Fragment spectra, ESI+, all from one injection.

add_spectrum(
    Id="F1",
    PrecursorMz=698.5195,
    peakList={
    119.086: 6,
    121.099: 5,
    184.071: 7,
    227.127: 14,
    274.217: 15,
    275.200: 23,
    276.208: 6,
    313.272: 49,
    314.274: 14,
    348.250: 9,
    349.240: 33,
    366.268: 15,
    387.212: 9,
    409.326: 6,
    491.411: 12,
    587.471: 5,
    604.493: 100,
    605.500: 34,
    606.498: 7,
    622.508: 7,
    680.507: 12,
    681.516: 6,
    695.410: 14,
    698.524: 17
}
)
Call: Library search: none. No confident formula. Neutral losses: H2O to 680.507. By mass alone: 119.086 C9H11+. Retention 487 s.

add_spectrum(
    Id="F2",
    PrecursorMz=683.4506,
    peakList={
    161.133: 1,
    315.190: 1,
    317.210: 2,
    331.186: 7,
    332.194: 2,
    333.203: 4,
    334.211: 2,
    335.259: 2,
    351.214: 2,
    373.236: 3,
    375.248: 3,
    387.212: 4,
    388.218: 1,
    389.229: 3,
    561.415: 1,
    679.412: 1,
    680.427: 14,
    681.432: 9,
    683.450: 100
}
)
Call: Ion C39H64NaO8+, likely [M+Na]+ of C39H64O8; structure open. Retention 513 s.

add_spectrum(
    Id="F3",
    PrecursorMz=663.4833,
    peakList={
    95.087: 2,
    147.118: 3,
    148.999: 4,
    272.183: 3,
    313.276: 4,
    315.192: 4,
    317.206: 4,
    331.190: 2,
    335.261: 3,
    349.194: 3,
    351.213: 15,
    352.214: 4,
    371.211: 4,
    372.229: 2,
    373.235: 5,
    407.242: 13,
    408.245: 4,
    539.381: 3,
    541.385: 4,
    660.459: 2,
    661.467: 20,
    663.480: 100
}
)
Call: Ion C37H68NaO8+, likely [M+Na]+ of C37H68O8; structure open. Retention 532 s.

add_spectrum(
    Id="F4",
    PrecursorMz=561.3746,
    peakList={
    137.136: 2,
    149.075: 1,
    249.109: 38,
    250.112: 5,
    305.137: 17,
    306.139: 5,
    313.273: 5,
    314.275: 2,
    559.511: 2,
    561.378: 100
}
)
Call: Best ion formula, uncertain: C31H54NaO7+. Retention 544 s.
Annotated peaks: 249.109 C12H18NaO4+ | 305.137 C15H22NaO5+ | 313.273 C19H37O3+ | 561.378 precursor

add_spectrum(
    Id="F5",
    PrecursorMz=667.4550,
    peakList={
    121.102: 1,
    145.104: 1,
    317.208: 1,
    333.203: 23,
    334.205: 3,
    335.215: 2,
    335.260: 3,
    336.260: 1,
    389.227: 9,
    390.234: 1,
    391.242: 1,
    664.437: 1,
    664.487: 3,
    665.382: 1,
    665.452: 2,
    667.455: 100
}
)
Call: Best ion formula, uncertain: C39H64NaO7+. A better scan would help confirm this. Retention 550 s.
Chance of each structure for C39H64O7 [M+Na]+: DG(9D3/9D3/0:0), CCCc1oc(CCCCCCCCC(=O)OCC(CO)OC(=O)CCCCCCCCc2oc(CCC)c(C)c2C)c(C)c1C: 0.28 | something else: 0.72
Annotated peaks: 333.203 C18H30NaO4+

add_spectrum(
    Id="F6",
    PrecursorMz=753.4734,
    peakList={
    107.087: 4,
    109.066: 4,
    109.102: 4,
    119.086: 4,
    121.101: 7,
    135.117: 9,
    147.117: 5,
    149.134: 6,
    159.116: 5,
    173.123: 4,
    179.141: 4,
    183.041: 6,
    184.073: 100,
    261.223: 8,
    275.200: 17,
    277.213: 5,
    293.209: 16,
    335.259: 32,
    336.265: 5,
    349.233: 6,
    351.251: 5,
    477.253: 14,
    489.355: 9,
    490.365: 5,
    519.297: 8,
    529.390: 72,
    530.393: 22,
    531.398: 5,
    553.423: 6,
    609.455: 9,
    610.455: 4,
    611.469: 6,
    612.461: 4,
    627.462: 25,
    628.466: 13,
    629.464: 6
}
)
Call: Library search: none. No confident formula. By mass alone: 159.116 C12H15+, 147.117 C11H15+, 135.117 C10H15+, 121.101 C9H13+. Retention 551 s.

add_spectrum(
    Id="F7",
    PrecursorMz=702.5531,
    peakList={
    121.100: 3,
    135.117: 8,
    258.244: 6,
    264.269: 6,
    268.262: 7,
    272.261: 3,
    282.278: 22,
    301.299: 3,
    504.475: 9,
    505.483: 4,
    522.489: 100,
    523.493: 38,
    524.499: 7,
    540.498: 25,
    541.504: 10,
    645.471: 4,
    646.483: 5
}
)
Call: A weak lead: HexCer 33:1;O3, C39H75NO9, [M+H]+. Retention 571 s.
Annotated peaks: 135.117 C10H15+ | 258.244 C15H32NO2+ | 264.269 C18H34N+ | 522.489 C33H64NO3+ | 540.498 C33H66NO4+

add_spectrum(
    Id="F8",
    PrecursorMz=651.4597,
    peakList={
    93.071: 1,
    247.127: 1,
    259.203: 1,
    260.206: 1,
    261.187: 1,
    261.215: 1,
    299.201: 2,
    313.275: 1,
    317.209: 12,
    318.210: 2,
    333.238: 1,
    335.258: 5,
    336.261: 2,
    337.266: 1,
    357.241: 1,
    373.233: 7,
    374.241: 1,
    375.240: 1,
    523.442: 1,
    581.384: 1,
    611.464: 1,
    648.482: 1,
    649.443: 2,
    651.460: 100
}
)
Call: Best ion formula, uncertain: C39H64NaO6+. A better scan would help confirm this. Retention 573 s.
Annotated peaks: 93.071 C7H9+ | 259.203 C16H28NaO+ | 299.201 C20H27O2+ | 313.275 C19H37O3+ | 317.209 C18H30NaO3+ | 335.258 C21H35O3+ | 651.460 precursor

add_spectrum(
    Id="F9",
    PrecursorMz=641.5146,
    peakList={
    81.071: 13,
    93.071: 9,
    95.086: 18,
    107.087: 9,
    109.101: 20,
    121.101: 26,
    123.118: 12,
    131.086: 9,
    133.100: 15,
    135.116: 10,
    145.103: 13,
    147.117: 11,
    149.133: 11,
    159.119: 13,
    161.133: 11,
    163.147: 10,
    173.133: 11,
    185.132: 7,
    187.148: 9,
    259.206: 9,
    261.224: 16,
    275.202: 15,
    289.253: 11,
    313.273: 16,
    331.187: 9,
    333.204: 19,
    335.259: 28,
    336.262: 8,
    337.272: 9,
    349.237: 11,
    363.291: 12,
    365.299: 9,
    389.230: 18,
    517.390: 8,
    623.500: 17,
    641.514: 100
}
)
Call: Best ion formula, uncertain: C41H69O5+. Retention 581 s.
Annotated peaks: 81.071 C6H9+ | 93.071 C7H9+ | 95.086 C7H11+ | 109.101 C8H13+ | 121.101 C9H13+ | 131.086 C10H11+ | 135.116 C10H15+ | 147.117 C11H15+ | 149.133 C11H17+ | 161.133 C12H17+ | 173.133 C13H17+ | 185.132 C14H17+ | 187.148 C14H19+ | 259.206 C18H27O+ | 275.202 C18H27O2+ | 289.253 C20H33O+ | 313.273 C19H37O3+ | 335.259 C21H35O3+ | 337.272 C21H37O3+ | 349.237 C21H33O4+ | 363.291 C23H39O3+ | 517.390 C32H53O5+ | 641.514 precursor

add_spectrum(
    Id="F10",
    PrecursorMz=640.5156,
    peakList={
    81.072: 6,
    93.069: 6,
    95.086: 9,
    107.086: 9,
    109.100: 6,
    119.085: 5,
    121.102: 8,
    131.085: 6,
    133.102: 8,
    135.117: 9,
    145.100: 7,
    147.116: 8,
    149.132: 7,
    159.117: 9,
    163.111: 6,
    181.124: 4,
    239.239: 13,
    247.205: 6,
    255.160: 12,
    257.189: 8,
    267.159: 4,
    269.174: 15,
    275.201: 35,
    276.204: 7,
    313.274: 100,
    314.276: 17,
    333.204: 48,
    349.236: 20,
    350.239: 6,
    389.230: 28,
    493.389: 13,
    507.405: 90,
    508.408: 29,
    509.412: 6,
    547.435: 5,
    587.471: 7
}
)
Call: Best ion formula, uncertain: C37H70NO7+. Retention 587 s.
Annotated peaks: 93.069 C7H9+ | 95.086 C7H11+ | 107.086 C8H11+ | 109.100 C8H13+ | 119.085 C9H11+ | 131.085 C10H11+ | 133.102 C10H13+ | 135.117 C10H15+ | 147.116 C11H15+ | 149.132 C11H17+ | 159.117 C12H15+ | 163.111 C11H15O+ | 247.205 C17H27O+ | 255.160 C14H23O4+ | 267.159 C15H23O4+ | 269.174 C15H25O4+ | 275.201 C18H27O2+ | 313.274 C19H37O3+ | 349.236 C21H33O4+ | 493.389 C30H53O5+ | 507.405 C31H55O5+ | 547.435 C34H59O5+ (C3H11NO2 lost)

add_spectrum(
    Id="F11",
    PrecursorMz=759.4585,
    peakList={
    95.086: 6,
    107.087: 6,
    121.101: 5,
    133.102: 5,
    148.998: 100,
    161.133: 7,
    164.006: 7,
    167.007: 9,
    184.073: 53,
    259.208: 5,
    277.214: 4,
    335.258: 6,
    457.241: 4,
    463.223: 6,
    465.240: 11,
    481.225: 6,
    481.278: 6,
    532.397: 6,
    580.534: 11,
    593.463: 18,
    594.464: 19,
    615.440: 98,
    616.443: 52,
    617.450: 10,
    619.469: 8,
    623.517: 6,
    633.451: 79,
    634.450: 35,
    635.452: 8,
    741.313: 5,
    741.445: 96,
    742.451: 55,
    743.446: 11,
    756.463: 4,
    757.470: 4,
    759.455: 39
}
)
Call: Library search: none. No confident formula. By mass alone: 161.133 C12H17+, 121.101 C9H13+, 95.086 C7H11+. Retention 591 s.

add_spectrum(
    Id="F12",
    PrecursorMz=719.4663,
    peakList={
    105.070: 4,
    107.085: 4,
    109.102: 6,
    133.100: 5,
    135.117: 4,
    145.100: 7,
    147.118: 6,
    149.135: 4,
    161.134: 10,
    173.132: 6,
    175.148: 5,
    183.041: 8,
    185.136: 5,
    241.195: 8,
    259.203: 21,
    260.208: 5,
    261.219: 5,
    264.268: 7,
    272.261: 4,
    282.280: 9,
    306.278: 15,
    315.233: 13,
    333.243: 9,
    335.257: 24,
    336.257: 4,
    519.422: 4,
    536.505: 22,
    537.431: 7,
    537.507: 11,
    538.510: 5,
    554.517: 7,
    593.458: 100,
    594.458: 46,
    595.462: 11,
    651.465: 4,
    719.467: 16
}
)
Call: [M+H]+ of C41H67O8P; a weak lead is CCC=CCC=CCC=CCC=CCCCCC(=O)OC(COC(=O)CCCCCCCC=CCC=CCC=CCC)COP(=O)(O)OCC or something close to it. Retention 592 s.
Chance of each structure for C41H67O8P [M+H]+: CCC=CCC=CCC=CCC=CCCCCC(=O)OC(COC(=O)CCCCCCCC=CCC=CCC=CCC)COP(=O)(O)OCC: 0.61 | something else: 0.39
Annotated peaks: 105.070 C8H9+ | 107.085 C8H11+ | 109.102 C8H13+ | 147.118 C11H15+ | 173.132 C13H17+ | 175.148 C13H19+ | 183.041 C5H12O5P+ | 241.195 C18H25+ | 315.233 C21H31O2+ | 333.243 C21H33O3+ | 335.257 C21H35O3+ | 519.422 C36H55O2+ | 537.431 C36H57O3+ | 593.458 C39H61O4+ | 719.467 precursor

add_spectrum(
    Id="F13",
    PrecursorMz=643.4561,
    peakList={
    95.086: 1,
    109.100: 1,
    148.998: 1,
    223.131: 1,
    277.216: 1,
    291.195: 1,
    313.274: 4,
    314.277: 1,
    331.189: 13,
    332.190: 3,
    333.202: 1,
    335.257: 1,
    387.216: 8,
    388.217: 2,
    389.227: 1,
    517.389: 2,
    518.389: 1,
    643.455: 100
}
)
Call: Best ion formula, uncertain: C37H64NaO7+. Retention 594 s.
Annotated peaks: 95.086 C7H11+ | 223.131 C11H20NaO3+ | 277.216 C18H29O2+ | 313.274 C19H37O3+ | 331.189 C18H28NaO4+ | 387.216 C21H32NaO5+ | 643.455 precursor

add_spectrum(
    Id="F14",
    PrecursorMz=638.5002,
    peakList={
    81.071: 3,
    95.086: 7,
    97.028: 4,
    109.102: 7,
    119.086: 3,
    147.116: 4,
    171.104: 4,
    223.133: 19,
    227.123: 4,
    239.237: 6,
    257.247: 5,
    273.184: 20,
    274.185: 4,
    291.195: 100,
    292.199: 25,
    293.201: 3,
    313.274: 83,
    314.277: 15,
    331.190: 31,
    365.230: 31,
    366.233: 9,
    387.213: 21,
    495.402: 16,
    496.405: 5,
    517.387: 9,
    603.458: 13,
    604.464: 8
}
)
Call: Best ion formula, uncertain: C37H68NO7+. Retention 595 s.
Annotated peaks: 95.086 C7H11+ | 97.028 C5H5O2+ | 223.133 C13H19O3+ | 239.237 C16H31O+ | 257.247 C16H33O2+ | 273.184 C18H25O2+ | 291.195 C18H27O3+ | 313.274 C19H37O3+ | 331.190 C20H27O4+

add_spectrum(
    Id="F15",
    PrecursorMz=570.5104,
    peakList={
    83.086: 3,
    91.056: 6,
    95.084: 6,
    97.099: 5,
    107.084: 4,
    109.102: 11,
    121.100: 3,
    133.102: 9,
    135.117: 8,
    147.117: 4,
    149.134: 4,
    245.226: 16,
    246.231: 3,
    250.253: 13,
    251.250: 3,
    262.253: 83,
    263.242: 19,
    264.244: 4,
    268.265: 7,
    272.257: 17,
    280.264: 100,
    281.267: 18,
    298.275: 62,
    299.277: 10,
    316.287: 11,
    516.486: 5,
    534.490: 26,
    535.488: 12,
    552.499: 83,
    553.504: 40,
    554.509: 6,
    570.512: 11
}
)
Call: Ion C34H68NO5+, likely [M+H]+ of C34H67NO5; structure open. Retention 599 s.
Annotated peaks: 109.102 C8H13+ | 135.117 C10H15+ | 147.117 C11H15+ | 245.226 C18H29+ | 250.253 C17H32N+ | 262.253 C18H32N+ | 268.265 C17H34NO+ | 280.264 C18H34NO+ | 298.275 C18H36NO2+ | 534.490 C34H64NO3+ (2 H2O lost) | 552.499 C34H66NO4+ (H2O lost) | 570.512 precursor

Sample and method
Source given for the study: food metagenome
MS platform: maXis
Preparation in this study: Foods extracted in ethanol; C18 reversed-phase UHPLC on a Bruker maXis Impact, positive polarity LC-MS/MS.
Study design: Untargeted LC-MS/MS metabolomics of simple and complex foods extracted in ethanol, part of a global food survey (plate 1). Samples were run at different dilutions alongside solvent blanks and standard mixes.
Sample metadata: method: C18 RP-UHPLC, positive mode, maXis Impact; extract: ethanol; dose: 10x dilution; material: food
Study: FOOD Project - Plate 1
Accession: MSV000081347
